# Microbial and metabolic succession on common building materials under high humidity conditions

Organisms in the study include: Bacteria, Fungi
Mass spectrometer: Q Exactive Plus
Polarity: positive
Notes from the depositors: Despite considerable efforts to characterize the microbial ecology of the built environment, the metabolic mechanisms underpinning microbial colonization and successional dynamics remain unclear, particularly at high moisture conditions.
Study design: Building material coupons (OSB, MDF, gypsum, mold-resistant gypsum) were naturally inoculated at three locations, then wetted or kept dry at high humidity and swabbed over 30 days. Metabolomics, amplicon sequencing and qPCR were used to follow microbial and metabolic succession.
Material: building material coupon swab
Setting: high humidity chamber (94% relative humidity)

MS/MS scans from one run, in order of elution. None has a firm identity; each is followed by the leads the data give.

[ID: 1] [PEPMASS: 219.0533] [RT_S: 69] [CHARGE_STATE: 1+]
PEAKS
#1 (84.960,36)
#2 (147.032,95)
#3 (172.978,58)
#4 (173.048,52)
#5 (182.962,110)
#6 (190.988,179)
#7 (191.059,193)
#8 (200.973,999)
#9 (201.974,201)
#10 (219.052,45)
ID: Reads as calcium adduct ion (CaC8H14NO2Na+). A better scan would help confirm this.

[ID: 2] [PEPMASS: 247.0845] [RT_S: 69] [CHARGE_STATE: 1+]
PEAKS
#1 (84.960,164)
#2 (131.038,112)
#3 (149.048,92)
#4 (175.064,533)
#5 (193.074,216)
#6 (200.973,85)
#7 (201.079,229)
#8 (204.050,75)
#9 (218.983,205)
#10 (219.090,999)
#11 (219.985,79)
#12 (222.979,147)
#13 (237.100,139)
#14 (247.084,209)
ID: Reads as calcium adduct ion (CaC9H19O5+).

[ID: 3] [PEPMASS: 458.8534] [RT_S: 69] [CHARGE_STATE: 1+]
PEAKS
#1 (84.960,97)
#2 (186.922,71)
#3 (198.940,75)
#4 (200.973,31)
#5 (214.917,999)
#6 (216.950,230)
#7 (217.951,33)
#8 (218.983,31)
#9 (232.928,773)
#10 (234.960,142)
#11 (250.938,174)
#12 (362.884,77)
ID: Reads as inorganic or metal-containing ion.

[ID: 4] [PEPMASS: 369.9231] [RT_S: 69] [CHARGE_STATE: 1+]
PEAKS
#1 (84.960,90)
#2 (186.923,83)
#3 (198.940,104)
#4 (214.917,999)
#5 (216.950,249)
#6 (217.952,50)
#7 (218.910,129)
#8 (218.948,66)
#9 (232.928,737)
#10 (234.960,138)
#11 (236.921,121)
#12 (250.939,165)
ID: Reads as inorganic or metal-containing ion.

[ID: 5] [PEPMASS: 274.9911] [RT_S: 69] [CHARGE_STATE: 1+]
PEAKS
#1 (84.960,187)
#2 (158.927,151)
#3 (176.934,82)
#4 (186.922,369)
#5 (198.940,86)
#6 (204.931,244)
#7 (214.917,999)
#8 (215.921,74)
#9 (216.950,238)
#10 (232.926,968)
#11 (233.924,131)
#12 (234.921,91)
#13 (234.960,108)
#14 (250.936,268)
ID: Reads as inorganic or metal-containing ion.

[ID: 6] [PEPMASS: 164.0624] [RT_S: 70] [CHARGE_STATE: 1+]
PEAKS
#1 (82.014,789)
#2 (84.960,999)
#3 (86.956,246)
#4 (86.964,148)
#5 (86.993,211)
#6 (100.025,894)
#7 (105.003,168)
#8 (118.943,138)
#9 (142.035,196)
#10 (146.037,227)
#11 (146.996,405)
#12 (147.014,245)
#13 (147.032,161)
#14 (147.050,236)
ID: No confident formula. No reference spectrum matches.

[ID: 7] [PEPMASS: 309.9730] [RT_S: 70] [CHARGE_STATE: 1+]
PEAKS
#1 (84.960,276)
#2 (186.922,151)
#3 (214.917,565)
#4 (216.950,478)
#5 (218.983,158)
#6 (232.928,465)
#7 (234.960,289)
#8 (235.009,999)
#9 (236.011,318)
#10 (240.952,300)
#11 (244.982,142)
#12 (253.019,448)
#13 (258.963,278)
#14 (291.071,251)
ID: Reads as inorganic or metal-containing ion. A better scan would help confirm this.

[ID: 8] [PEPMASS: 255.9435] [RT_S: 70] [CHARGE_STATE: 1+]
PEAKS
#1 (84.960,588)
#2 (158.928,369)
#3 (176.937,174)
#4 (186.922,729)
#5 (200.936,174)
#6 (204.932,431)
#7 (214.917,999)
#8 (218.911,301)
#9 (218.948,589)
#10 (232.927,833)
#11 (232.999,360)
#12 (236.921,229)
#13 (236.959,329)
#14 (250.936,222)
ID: Reads as inorganic or metal-containing ion.

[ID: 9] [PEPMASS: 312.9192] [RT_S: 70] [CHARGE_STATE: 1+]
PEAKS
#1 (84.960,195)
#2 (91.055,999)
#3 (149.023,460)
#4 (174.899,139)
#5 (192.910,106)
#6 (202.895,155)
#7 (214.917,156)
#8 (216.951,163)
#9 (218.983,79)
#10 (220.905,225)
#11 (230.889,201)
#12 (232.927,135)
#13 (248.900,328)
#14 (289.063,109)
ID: Reads as inorganic or metal-containing ion.

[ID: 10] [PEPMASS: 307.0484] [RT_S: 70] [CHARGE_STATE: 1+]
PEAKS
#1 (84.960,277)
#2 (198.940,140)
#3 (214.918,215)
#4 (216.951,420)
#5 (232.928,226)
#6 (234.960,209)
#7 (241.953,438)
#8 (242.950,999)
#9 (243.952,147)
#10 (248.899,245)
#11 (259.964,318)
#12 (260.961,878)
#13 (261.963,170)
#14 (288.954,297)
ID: Reads as inorganic or metal-containing ion.

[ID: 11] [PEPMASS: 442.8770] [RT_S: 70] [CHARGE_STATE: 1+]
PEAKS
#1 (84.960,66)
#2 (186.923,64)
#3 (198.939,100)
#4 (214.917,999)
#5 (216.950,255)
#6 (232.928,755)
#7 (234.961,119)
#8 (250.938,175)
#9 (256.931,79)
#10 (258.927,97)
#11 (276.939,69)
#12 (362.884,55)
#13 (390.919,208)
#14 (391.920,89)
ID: Reads as inorganic or metal-containing ion.

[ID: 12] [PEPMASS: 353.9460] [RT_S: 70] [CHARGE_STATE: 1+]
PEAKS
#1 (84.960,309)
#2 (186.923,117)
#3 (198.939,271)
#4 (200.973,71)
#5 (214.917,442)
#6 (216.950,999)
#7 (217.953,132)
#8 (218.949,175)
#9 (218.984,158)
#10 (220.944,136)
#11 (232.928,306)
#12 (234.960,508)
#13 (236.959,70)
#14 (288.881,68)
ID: Reads as inorganic or metal-containing ion.

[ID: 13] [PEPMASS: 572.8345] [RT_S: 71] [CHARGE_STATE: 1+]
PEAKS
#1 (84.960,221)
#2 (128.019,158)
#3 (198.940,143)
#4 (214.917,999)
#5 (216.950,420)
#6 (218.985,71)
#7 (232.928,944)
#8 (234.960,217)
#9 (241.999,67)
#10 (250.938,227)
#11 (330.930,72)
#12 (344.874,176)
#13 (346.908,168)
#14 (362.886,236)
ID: Reads as inorganic or metal-containing ion.

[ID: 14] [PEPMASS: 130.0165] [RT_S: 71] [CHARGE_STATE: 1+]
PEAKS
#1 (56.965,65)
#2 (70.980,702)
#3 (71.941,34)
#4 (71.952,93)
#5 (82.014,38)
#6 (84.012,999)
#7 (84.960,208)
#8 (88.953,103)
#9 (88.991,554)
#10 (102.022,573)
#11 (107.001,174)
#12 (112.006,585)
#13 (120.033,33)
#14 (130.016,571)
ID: Mass differences fit H2O to 112.006, CO to 102.022, C2H7N to 84.960, CH2O2 to 84.012. No confident formula. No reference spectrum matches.

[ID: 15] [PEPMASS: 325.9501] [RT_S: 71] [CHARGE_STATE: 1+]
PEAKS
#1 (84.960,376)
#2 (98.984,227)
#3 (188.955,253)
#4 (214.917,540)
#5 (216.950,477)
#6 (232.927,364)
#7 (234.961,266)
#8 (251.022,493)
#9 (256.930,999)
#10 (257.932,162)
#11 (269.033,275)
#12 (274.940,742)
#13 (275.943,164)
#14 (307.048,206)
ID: Reads as inorganic or metal-containing ion.

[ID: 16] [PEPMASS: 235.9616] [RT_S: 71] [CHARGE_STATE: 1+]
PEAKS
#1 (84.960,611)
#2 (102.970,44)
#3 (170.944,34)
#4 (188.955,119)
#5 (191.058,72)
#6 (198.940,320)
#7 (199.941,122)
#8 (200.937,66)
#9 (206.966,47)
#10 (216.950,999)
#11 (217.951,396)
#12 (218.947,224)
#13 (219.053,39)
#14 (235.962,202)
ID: Reads as inorganic or metal-containing ion.

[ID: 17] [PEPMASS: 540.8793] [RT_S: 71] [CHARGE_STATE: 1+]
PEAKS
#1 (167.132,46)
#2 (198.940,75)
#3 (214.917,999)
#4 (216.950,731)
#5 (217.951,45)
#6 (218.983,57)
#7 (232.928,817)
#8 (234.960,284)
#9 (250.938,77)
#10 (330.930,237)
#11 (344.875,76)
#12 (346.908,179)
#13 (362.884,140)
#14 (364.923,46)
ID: Reads as inorganic or metal-containing ion.

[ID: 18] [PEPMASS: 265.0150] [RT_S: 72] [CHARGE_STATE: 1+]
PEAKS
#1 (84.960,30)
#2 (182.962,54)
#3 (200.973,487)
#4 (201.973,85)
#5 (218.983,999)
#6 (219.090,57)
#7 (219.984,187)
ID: Reads as inorganic or metal-containing ion.

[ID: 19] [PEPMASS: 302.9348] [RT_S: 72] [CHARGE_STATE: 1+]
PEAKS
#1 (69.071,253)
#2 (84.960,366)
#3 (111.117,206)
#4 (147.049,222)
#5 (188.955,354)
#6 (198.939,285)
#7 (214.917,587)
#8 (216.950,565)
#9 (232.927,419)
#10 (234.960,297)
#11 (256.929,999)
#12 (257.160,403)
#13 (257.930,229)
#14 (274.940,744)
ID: Mass differences fit CO to 274.940, CH2O2 to 256.929. Small ions: 69.071 C5H9+. No confident formula. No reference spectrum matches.

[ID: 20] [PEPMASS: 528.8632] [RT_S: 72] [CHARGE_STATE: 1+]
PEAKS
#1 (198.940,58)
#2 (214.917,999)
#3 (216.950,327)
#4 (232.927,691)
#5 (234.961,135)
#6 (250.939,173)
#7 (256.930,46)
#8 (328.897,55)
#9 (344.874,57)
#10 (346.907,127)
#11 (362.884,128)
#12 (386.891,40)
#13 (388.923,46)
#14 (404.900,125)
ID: Reads as inorganic or metal-containing ion.

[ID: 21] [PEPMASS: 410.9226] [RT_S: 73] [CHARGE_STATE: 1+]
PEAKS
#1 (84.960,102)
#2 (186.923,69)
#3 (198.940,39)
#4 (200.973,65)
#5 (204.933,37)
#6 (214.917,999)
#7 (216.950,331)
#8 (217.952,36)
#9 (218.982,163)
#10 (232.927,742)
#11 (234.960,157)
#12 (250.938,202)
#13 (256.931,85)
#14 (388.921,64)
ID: Reads as inorganic or metal-containing ion.

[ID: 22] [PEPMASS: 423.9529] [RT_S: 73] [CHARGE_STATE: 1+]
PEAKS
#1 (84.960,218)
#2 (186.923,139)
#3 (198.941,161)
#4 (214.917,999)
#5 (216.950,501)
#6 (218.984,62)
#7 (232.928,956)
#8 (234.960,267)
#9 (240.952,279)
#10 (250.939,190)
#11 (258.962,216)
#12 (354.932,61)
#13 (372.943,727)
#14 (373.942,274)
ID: Reads as inorganic or metal-containing ion.

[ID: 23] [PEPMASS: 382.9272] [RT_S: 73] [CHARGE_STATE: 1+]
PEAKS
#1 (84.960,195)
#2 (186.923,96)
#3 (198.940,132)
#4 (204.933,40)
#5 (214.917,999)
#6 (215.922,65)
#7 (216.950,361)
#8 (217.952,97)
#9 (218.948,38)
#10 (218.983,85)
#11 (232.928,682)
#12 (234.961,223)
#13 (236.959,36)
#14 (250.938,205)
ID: Reads as inorganic or metal-containing ion.

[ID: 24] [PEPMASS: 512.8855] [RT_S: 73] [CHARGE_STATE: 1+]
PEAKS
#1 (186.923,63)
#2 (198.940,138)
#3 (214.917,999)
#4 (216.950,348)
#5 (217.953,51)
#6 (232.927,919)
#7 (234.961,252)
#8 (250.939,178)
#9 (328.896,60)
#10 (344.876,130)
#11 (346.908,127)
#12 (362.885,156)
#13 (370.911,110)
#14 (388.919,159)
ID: Reads as inorganic or metal-containing ion.

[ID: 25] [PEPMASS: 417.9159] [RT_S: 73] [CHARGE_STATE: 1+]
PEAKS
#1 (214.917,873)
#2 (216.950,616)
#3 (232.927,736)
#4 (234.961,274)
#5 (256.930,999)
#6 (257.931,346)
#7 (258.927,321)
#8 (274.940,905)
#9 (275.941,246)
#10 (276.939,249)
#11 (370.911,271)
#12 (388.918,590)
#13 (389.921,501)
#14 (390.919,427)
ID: Reads as inorganic or metal-containing ion.

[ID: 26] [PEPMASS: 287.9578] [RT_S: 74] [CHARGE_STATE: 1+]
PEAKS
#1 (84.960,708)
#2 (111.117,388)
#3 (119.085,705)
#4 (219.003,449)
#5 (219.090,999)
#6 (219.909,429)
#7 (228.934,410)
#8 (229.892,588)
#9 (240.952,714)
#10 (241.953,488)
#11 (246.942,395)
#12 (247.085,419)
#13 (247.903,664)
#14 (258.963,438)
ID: Reads as inorganic or metal-containing ion.

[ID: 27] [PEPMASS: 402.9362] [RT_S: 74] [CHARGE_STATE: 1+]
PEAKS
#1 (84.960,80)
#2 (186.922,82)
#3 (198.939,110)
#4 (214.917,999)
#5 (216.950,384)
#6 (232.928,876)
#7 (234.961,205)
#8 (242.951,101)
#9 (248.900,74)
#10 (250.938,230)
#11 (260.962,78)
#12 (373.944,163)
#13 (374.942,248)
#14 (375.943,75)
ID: Reads as inorganic or metal-containing ion.

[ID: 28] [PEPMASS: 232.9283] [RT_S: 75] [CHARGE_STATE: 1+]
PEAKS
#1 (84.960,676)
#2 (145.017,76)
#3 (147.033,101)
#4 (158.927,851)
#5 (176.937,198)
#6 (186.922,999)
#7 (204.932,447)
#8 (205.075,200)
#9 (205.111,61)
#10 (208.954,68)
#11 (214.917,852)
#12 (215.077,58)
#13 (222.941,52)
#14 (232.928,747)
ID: Reads as inorganic or metal-containing ion.

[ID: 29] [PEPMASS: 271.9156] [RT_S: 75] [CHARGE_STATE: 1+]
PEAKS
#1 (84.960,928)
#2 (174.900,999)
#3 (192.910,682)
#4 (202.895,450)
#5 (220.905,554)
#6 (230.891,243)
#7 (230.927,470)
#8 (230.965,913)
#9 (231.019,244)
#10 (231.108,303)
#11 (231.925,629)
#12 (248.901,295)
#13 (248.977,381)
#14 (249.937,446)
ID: Reads as inorganic or metal-containing ion. A better scan would help confirm this.
